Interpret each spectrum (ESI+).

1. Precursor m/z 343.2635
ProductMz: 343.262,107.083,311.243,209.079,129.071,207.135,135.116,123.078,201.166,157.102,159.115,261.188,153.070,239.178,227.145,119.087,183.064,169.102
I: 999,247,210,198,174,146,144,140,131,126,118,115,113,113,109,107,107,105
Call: Fragments with one fitting formula: 169.102 C13H13+, 157.102 C12H13+, 129.071 C10H9+, 119.087 C9H11+. No formula scored well. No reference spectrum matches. Eluted at 684 s.

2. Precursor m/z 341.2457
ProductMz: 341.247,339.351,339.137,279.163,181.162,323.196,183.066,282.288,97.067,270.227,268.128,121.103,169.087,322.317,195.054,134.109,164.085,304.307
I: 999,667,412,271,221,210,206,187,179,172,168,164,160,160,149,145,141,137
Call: Ion formula C21H34NaO2+; adduct and structure open. Another ion of the same compound would help confirm this. Much of the strong signal is not assigned to this ion. Eluted at 693 s.

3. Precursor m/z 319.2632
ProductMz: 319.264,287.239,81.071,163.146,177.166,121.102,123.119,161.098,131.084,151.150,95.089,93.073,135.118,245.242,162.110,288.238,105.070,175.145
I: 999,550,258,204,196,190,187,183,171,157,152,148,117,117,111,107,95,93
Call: Ion formula C21H35O2+; adduct and structure open. Eluted at 693 s.

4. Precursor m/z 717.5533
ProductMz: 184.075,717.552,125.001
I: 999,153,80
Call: Ion formula probably C39H78N2O7P+. Eluted at 697 s.
Peaks: 717.552 = C39H78N2O7P+ (precursor) | 184.075 = C5H15NO4P+ | 125.001 = C2H6O4P+

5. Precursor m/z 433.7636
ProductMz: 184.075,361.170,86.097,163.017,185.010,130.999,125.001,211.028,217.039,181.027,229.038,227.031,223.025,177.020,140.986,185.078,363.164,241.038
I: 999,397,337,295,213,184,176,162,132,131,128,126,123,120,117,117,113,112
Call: Fragments with one fitting formula: 86.097 C5H12N+. No formula scored well. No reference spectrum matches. Eluted at 732 s.

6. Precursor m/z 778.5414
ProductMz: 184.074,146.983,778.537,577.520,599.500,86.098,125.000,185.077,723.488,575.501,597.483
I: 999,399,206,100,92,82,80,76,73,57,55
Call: Likely formula C44H76NO8P ([M+H]+, ion C44H77NO8P+). Confidence 0.90. Eluted at 740 s.
Peaks: 778.537 = C44H77NO8P+ (precursor) | 577.520 = C37H69O4+ | 184.074 = C5H15NO4P+ | 125.000 = C2H6O4P+ | 86.098 = C5H12N+

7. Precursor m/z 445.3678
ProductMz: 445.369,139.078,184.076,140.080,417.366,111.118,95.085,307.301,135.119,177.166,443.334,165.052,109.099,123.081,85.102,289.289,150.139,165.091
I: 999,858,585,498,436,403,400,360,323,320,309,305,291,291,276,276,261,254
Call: Fragments with one fitting formula: 123.081 C8H11O+, 111.118 C8H15+, 95.085 C7H11+, 85.102 C6H13+. No formula scored well. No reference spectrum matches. Eluted at 768 s.

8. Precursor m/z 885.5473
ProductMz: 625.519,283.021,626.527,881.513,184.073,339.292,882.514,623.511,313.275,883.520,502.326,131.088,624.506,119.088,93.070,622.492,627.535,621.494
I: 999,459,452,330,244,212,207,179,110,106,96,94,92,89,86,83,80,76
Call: Likely formula C45H83O13P ([M+Na]+, ion C45H83NaO13P+). Likely class: Glycerophospholipids. Confidence 0.74. Eluted at 795 s.
Peaks: 627.535 = C39H72NaO4+ | 626.527 = C39H71NaO4+• | 623.511 = C34H71O9+ | 339.292 = C21H39O3+ | 313.275 = C19H37O3+ | 283.021 = C6H13NaO9P+ | 93.070 = C7H9+

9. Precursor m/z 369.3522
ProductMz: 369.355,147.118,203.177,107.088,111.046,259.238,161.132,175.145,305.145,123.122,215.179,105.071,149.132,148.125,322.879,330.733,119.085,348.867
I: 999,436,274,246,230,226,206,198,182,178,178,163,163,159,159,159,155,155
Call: Ion formula C27H45+; adduct and structure open. This scan alone may not settle the call. Much of the strong signal is not assigned to this ion. Eluted at 800 s.

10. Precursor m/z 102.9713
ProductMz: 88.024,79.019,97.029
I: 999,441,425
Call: No formula scored well. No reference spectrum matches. Eluted at 818 s.

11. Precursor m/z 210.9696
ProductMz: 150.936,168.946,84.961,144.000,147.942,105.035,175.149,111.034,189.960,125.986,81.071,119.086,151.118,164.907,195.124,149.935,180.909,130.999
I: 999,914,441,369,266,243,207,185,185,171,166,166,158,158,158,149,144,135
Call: Likely inorganic or metal-containing ion. Confidence 0.65. Eluted at 844 s.

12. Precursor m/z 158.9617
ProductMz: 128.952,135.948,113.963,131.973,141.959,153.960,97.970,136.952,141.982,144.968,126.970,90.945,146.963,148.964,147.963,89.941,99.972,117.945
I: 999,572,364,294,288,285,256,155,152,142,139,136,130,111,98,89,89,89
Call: Likely inorganic or metal-containing ion. Confidence 0.65. Eluted at 900 s.

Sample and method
Source: Mus musculus
Instrument: maXis 4G
Dose: undiluted
Setting: specific-pathogen-free
Extract: methanol
Material: peripheral blood plasma
Dataset: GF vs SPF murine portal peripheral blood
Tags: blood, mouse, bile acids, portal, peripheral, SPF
